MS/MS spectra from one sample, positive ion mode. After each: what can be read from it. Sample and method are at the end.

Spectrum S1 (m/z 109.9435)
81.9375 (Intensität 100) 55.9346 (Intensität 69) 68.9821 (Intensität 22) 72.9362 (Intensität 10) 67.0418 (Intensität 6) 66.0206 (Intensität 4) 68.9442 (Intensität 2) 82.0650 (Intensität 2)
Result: Reads as inorganic or metal-containing ion. (p = 0.80). Retention time: 6576 s.

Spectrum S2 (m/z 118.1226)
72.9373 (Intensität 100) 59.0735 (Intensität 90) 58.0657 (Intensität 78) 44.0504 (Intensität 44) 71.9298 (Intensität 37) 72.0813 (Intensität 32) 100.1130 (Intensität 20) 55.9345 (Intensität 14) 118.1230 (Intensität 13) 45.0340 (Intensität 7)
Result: Composition C6H16NO+; not identified further. Retention time: 6552 s.

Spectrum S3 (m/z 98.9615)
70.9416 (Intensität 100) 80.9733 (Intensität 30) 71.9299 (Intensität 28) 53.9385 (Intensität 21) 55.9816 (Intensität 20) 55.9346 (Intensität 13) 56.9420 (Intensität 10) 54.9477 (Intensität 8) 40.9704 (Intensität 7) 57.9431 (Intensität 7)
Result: Reads as inorganic or metal-containing ion. (p = 0.80). Retention time: 6509 s.

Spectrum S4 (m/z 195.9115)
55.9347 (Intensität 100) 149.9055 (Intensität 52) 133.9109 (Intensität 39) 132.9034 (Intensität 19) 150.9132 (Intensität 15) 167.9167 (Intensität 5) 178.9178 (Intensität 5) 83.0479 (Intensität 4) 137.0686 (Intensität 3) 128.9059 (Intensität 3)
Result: Reads as inorganic or metal-containing ion. (p = 0.80). Retention time: 6538 s.

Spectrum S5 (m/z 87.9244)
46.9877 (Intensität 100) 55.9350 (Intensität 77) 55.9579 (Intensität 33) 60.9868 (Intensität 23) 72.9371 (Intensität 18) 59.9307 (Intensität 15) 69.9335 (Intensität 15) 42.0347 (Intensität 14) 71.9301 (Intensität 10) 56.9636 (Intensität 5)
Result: Reads as inorganic or metal-containing ion. (p = 0.80). Retention time: 6520 s.

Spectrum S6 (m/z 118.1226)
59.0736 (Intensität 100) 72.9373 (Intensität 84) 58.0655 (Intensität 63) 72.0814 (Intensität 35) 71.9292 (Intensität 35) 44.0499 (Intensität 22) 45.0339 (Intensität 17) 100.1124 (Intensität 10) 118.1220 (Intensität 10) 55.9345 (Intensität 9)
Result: [M+H]+ of C6H15NO, probably N,N-Diethylethanolamine, CCN(CC)CCO. Likely class: Organonitrogen compounds. (p = 0.84). Retention time: 6587 s.
Peaks:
44.0499 C2H6N+ loss of C4H10O
45.0339 C2H5O+ loss of C4H11N
58.0655 C3H8N+ loss of C3H8O
72.0814 C4H10N+ loss of C2H6O
100.1124 C6H14N+ loss of H2O
118.1220 C6H16NO+ precursor
Ranked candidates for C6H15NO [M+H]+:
N,N-Diethylethanolamine, CCN(CC)CCO, p=0.84
something else, p=0.16

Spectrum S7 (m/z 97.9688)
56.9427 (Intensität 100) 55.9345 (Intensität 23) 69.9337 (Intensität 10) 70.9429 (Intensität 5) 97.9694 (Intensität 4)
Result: Reads as inorganic or metal-containing ion. (p = 0.80). Retention time: 6599 s.

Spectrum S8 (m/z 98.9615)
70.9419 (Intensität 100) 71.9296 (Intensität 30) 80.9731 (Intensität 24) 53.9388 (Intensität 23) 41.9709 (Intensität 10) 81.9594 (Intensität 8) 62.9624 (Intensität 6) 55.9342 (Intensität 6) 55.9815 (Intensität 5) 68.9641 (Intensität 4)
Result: Reads as inorganic or metal-containing ion. (p = 0.80). Retention time: 6588 s.

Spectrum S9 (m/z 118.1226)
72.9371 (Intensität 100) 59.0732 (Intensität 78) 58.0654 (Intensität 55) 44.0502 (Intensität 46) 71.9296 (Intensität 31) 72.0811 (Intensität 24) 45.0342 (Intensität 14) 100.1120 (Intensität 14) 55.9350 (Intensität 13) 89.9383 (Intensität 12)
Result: Composition C6H16NO+; not identified further. Likely class: Organonitrogen compounds. (p = 1.00). Retention time: 6519 s.
Peaks:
44.0502 C2H6N+ loss of C4H10O
45.0342 C2H5O+ loss of C4H11N
58.0654 C3H8N+ loss of C3H8O
72.0811 C4H10N+ loss of C2H6O
100.1120 C6H14N+ loss of H2O

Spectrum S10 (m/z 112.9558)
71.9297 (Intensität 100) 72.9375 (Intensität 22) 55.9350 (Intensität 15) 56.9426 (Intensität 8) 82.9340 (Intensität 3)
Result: Reads as inorganic or metal-containing ion. (p = 0.80). Retention time: 6608 s.

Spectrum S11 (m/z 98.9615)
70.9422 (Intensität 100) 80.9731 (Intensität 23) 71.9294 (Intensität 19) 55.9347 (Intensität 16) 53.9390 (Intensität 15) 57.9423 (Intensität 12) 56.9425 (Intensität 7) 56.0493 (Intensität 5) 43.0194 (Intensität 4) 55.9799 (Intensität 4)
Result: Reads as inorganic or metal-containing ion. (p = 0.80). Retention time: 6554 s.

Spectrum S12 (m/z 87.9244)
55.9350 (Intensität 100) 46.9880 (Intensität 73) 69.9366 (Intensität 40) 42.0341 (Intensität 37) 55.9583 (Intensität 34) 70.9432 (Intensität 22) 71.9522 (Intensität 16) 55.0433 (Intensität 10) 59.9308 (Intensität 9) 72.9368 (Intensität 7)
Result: Reads as inorganic or metal-containing ion. (p = 0.80). Retention time: 6553 s.

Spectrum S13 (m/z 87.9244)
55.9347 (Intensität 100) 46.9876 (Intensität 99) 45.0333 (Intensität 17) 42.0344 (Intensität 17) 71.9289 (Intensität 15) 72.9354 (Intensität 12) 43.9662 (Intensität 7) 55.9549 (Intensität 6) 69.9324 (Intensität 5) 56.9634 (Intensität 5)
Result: Reads as inorganic or metal-containing ion. (p = 0.80). Retention time: 6617 s.

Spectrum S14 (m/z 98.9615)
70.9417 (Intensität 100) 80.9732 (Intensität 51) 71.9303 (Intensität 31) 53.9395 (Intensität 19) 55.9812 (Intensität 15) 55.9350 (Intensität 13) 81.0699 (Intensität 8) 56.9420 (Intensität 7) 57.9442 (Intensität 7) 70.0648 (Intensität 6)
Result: Reads as inorganic or metal-containing ion. (p = 0.80). Retention time: 6623 s.

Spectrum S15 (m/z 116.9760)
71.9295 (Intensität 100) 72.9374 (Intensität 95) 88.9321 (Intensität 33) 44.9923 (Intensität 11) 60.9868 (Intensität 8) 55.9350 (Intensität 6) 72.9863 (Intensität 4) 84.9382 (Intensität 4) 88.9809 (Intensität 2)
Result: Reads as inorganic or metal-containing ion. (p = 0.80). Retention time: 6600 s.

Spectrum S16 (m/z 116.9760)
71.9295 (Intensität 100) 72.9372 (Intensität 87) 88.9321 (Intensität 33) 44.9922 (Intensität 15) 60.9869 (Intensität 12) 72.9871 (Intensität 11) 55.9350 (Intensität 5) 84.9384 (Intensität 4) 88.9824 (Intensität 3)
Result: Reads as inorganic or metal-containing ion. (p = 0.80). Retention time: 6533 s.

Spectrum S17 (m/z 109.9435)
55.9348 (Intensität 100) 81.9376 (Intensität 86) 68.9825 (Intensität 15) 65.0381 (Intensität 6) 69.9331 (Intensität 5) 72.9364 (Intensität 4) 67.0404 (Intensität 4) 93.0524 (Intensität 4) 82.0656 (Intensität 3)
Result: Reads as inorganic or metal-containing ion. (p = 0.80). Retention time: 6617 s.

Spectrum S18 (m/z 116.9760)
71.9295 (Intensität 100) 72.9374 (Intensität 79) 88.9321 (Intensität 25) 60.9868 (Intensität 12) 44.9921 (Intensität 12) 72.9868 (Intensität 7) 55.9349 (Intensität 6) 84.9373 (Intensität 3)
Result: Reads as inorganic or metal-containing ion. (p = 0.80). Retention time: 6564 s.

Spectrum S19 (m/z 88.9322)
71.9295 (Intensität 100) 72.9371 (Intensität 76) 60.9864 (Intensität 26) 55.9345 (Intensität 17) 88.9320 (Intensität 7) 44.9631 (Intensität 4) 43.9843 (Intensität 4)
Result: Reads as inorganic or metal-containing ion. (p = 0.80). Retention time: 6603 s.

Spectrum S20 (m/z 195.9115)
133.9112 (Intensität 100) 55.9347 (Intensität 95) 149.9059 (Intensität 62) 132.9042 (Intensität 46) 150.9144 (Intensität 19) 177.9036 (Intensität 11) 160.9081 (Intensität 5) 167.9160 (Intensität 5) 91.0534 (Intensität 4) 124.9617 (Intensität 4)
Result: Reads as inorganic or metal-containing ion. (p = 0.80). Retention time: 6571 s.

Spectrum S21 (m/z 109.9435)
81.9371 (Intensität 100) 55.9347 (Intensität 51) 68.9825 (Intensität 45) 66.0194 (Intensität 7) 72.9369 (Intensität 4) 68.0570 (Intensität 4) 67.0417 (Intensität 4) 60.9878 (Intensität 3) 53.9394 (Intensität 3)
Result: Reads as inorganic or metal-containing ion. (p = 0.80). Retention time: 6540 s.

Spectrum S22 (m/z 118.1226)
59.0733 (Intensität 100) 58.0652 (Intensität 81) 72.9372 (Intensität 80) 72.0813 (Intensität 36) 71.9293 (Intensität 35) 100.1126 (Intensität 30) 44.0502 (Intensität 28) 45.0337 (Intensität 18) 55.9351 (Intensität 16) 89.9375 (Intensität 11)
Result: [M+H]+ of C6H15NO, probably N,N-Diethylethanolamine, CCN(CC)CCO. Likely class: Organonitrogen compounds. (p = 0.84). Retention time: 6623 s.
Peaks:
44.0502 C2H6N+ loss of C4H10O
45.0337 C2H5O+ loss of C4H11N
58.0652 C3H8N+ loss of C3H8O
72.0813 C4H10N+ loss of C2H6O
100.1126 C6H14N+ loss of H2O
Ranked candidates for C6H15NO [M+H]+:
N,N-Diethylethanolamine, CCN(CC)CCO, p=0.84
something else, p=0.16

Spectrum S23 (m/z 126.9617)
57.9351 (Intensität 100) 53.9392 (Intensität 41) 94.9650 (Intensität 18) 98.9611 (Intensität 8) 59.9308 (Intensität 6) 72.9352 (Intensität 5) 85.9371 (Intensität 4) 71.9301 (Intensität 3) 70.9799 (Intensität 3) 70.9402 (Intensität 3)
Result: Reads as inorganic or metal-containing ion. (p = 0.80). Retention time: 6565 s.

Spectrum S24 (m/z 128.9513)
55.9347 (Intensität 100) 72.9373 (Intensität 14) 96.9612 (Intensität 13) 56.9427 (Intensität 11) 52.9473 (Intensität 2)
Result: Reads as inorganic or metal-containing ion. (p = 0.80). Retention time: 6562 s.

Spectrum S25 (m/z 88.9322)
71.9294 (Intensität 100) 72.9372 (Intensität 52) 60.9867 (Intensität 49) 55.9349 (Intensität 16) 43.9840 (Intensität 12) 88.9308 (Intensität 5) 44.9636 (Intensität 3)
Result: Reads as inorganic or metal-containing ion. (p = 0.80). Retention time: 6506 s.

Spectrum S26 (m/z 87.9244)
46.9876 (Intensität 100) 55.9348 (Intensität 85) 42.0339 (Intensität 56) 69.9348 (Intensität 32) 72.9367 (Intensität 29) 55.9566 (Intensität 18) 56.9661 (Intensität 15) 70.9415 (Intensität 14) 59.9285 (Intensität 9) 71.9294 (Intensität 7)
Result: Reads as inorganic or metal-containing ion. (p = 0.80). Retention time: 6586 s.

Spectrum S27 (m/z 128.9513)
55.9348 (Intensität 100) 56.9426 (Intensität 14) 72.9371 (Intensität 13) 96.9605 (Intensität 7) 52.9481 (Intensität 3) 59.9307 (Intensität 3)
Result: Reads as inorganic or metal-containing ion. (p = 0.80). Retention time: 6593 s.

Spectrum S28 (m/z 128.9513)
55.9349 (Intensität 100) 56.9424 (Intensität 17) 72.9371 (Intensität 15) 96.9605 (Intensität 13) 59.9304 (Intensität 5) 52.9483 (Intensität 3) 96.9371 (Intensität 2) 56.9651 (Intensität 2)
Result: Reads as inorganic or metal-containing ion. (p = 0.80). Retention time: 6628 s.

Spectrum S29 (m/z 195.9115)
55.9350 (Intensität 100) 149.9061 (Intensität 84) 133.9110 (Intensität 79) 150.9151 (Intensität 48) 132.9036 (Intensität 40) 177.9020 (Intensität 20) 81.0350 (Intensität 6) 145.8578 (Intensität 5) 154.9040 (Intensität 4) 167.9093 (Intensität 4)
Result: Reads as inorganic or metal-containing ion. (p = 0.80). Retention time: 6609 s.

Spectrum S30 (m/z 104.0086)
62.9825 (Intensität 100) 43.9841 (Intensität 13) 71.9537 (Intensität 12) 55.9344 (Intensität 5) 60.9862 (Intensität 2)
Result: Reads as inorganic or metal-containing ion. (p = 0.80). Retention time: 6532 s.

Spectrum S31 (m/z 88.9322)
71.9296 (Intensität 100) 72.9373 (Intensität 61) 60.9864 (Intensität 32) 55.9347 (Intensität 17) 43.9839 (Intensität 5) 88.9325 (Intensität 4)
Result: Reads as inorganic or metal-containing ion. (p = 0.80). Retention time: 6537 s.

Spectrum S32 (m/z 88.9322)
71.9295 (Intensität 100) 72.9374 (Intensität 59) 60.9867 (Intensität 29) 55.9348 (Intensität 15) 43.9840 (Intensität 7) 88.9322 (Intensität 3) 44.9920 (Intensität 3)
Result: Reads as inorganic or metal-containing ion. (p = 0.80). Retention time: 6570 s.

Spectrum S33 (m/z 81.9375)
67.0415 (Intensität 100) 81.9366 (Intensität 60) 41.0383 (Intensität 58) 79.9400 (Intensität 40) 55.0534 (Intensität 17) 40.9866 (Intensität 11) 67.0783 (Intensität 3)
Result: Reads as inorganic or metal-containing ion. A better scan would help confirm this. (p = 0.78). Retention time: 6524 s.

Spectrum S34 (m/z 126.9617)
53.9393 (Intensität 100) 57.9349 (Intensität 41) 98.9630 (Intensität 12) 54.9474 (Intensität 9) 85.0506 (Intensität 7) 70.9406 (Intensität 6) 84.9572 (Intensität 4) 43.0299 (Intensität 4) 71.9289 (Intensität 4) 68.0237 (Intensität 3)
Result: Reads as inorganic or metal-containing ion. (p = 0.80). Retention time: 6520 s.

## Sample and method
Organism or sample type: Homo sapiens
Instrument: 6545 Q-TOF LC/MS
Title: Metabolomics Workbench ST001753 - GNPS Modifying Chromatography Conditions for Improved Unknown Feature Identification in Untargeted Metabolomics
